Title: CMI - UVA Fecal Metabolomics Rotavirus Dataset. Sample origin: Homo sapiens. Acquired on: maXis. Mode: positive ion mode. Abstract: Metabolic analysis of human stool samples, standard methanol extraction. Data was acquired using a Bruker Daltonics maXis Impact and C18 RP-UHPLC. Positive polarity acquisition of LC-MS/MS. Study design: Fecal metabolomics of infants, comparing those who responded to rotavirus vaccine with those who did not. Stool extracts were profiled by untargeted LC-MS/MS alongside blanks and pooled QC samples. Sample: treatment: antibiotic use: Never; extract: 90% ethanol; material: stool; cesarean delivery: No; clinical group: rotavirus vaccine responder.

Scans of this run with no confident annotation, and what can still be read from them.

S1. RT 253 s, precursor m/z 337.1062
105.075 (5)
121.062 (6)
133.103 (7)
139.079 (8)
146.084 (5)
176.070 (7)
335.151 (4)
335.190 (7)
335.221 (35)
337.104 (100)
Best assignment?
Tentative composition C18H18NaO5+.

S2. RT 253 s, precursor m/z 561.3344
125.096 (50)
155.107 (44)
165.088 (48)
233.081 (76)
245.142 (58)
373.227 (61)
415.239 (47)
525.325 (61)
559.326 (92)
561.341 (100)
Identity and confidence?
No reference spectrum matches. Formula: undetermined. Small ions: 155.107 C9H15O2+, 125.096 C8H13O+.

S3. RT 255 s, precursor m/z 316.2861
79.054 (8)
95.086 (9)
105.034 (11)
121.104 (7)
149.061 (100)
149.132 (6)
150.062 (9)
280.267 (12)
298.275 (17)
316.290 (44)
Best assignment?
The ion is C18H38NO3+.
